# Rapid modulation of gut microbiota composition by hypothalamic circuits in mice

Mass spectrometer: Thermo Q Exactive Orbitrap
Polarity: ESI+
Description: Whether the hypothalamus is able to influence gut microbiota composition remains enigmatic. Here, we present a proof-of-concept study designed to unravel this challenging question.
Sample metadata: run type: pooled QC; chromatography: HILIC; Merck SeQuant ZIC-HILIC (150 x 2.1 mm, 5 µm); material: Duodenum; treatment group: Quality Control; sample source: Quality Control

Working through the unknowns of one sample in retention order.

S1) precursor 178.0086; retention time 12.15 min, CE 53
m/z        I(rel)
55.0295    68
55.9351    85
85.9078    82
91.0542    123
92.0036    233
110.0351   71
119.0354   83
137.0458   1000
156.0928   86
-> No confident formula. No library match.

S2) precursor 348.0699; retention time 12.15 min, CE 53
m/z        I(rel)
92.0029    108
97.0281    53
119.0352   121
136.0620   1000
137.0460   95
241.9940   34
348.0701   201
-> [M+H]+ of C10H14N5O7P, probably adenosine 5'-monophosphate, Nc1ncnc2c1ncn2C1OC(COP(=O)(O)O)C(O)C1O. Likely class: Purine nucleotides.
Peak formulas, by exact mass: 348.0701 C10H15N5O7P+ precursor | 137.0460 C5H5N4O+ | 136.0620 C5H6N5+ protonated adenine | 119.0352 C5H3N4+ | 97.0281 C5H5O2+
Possible structures for C10H14N5O7P [M+H]+ (probability): 80% adenosine 5'-monophosphate, Nc1ncnc2c1ncn2C1OC(COP(=O)(O)O)C(O)C1O | 3% 3'-AMP, Nc1ncnc2c1ncn2C1OC(CO)C(OP(=O)(O)O)C1O | 17% not listed

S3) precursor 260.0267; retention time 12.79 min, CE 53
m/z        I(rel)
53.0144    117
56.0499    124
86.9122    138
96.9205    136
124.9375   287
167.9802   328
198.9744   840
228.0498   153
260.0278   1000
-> Likely inorganic or metal-containing ion.

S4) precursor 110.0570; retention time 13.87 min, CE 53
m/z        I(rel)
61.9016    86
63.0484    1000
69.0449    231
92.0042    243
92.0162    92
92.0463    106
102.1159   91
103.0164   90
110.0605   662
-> No confident formula. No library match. The spectrum may be mixed.

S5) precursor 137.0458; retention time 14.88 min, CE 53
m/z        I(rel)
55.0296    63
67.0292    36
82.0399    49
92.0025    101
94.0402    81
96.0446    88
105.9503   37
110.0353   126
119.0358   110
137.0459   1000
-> [M+H]+ of C5H4N4O, probably Hypoxanthine, Oc1ncnc2nc[nH]c12. Likely class: Imidazopyrimidines.
Peak formulas, by exact mass: 137.0459 C5H5N4O+ precursor | 119.0358 C5H3N4+ (H2O lost) | 110.0353 C4H4N3O+ (HCN lost) | 94.0402 C4H4N3+ (HNCO lost) | 82.0399 C3H4N3+ (C2HNO lost) | 67.0292 C3H3N2+ (C2H2N2O lost) | 55.0296 C2H3N2+ (C3H2N2O lost)
Possible structures for C5H4N4O [M+H]+ (probability): 78% Hypoxanthine, Oc1ncnc2nc[nH]c12 | 5% Allopurinol, Oc1ncnc2n[nH]cc12 | 17% not listed

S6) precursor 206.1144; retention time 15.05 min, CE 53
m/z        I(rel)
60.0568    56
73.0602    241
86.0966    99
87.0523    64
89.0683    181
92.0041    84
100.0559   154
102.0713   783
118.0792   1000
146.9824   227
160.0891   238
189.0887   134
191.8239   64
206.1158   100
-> No confident formula. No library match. The spectrum may be mixed.

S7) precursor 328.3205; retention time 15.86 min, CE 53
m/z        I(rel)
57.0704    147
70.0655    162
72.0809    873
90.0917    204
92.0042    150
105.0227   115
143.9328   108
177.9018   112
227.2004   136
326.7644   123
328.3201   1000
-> Ion formula probably C20H42NO2+.
Peak formulas, by exact mass: 328.3201 C20H42NO2+ precursor | 227.2004 C14H27O2+ | 90.0917 C4H12NO+ | 72.0809 C4H10N+ | 70.0655 C4H8N+ | 57.0704 C4H9+
Possible structures for C20H41NO2 [M+H]+ (probability): 12% 1-(dimethylamino)ethyl hexadecanoate, CCCCCCCCCCCCCCCC(=O)OC(C)N(C)C | 7% 2-(dimethylamino)ethyl hexadecanoate, CCCCCCCCCCCCCCCC(=O)OCCN(C)C | 81% not listed

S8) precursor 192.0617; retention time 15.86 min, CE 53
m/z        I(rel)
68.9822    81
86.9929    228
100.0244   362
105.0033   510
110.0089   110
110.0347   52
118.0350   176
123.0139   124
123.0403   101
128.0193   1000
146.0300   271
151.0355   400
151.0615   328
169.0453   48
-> No confident formula. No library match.

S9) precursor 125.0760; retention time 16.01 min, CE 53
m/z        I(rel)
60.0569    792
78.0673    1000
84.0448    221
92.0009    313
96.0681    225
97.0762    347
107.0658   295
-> Precursor loses H2O to 107.0658. No confident formula. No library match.

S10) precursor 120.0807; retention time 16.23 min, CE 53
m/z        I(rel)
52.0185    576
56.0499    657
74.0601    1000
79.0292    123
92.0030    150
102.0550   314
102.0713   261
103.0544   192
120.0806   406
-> Composition C8H10N+; not identified further. Another ion of the same compound would help confirm this. The spectrum may be mixed.

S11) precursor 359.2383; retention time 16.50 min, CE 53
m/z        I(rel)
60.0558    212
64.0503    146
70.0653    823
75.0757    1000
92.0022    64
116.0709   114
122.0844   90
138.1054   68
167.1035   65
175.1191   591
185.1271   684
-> No confident formula. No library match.

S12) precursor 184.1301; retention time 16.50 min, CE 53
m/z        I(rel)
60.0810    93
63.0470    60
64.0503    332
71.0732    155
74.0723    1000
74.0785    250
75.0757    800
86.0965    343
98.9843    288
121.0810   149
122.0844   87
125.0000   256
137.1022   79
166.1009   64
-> No confident formula. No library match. The spectrum may be mixed.

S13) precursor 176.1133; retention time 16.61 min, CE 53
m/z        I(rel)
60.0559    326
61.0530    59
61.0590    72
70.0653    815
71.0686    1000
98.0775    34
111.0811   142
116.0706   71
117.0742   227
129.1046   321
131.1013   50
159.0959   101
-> No confident formula. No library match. The spectrum may be mixed.

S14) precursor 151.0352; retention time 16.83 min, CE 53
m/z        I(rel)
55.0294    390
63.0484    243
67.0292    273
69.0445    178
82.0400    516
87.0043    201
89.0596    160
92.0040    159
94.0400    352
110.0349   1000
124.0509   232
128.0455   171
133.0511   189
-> No confident formula. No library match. The spectrum may be mixed.

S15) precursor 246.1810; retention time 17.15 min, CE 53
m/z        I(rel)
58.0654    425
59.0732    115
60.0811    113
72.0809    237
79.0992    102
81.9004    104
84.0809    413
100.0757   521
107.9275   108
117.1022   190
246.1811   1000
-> Tentatively C[N+](C)(C)CC(=O)NCCCCC(N)C(=O)O (C11H24N3O3, [M]+). Likely class: Carboxylic acids and derivatives.
Peak formulas, by exact mass: 246.1811 C11H24N3O3+ precursor | 117.1022 C5H13N2O+ | 100.0757 C5H10NO+ | 84.0809 C5H10N+ | 72.0809 C4H10N+ | 60.0811 C3H10N+ | 58.0654 C3H8N+
Possible structures for C11H24N3O3 [M]+ (probability): 59% C[N+](C)(C)CC(=O)NCCCCC(N)C(=O)O | 5% C[N+](C)(C)CC(=O)NC(CCCCN)C(=O)O (in silico) | 36% not listed

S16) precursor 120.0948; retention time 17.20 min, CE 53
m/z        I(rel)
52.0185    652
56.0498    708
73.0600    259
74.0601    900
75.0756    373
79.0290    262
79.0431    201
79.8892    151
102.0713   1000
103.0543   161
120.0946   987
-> No confident formula. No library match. The spectrum may be mixed.

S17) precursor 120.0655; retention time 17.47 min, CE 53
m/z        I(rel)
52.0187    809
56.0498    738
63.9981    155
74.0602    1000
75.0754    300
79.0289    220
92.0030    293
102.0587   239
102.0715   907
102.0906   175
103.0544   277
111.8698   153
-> Ion C4H10NO3+, likely [M+H]+ of C4H9NO3; structure open. The spectrum may be mixed.

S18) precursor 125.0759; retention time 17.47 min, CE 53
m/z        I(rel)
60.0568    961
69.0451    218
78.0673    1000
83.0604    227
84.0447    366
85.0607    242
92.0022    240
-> No confident formula. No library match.

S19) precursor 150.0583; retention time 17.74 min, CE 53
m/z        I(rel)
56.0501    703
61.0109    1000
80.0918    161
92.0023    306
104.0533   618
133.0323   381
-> Precursor loses NH3 to 133.0323, CH2O2 to 104.0533. No confident formula. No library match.

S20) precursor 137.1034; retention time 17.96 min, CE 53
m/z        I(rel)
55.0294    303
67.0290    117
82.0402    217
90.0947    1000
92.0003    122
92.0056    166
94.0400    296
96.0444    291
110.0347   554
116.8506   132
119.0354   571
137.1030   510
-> No confident formula. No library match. The spectrum may be mixed.

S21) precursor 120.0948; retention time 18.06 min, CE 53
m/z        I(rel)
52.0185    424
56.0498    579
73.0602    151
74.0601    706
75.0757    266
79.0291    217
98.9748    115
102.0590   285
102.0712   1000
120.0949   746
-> No confident formula. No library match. The spectrum may be mixed.

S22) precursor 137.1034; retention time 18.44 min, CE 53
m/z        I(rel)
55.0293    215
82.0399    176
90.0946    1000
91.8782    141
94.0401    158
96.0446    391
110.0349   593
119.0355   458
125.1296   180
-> No confident formula. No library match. The spectrum may be mixed.

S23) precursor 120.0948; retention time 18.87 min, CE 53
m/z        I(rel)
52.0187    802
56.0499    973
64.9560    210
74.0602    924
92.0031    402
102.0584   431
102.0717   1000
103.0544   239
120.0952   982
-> No confident formula. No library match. The spectrum may be mixed.

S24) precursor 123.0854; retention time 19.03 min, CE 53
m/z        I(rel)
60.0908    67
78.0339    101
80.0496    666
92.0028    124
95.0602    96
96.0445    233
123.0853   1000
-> No confident formula. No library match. The spectrum may be mixed.

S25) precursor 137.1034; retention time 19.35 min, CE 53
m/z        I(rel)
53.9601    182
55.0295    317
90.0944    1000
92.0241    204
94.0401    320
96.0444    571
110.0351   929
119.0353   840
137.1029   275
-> No confident formula. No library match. The spectrum may be mixed.

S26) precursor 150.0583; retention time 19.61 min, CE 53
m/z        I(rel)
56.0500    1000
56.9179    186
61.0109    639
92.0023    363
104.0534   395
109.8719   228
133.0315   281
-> Precursor loses NH3 to 133.0315, CH2O2 to 104.0534. No confident formula. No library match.

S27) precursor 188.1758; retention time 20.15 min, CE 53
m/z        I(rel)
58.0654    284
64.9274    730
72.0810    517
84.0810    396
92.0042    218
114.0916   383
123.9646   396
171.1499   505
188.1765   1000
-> Best structure, with high confidence: N8-Acetylspermidine, CC(=O)NCCCCNCCCN (C9H21N3O, [M+H]+). Likely class: Carboximidic acids and derivatives.
Peak formulas, by exact mass: 188.1765 C9H22N3O+ precursor | 171.1499 C9H19N2O+ (NH3 lost) | 114.0916 C6H12NO+ from *CCCCNC(C)=O | 84.0810 C5H10N+ | 72.0810 C4H10N+ | 58.0654 C3H8N+
Possible structures for C9H21N3O [M+H]+ (probability): 98% N8-Acetylspermidine, CC(=O)NCCCCNCCCN | 2% not listed

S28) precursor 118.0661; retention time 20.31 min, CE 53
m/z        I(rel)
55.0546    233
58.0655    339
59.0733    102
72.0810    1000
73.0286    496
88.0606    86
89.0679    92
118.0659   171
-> No confident formula. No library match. The spectrum may be mixed.

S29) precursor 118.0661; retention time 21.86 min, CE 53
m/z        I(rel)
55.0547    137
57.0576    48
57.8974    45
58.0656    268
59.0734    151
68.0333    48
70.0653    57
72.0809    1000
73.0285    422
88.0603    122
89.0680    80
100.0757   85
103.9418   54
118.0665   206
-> No confident formula. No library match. The spectrum may be mixed.
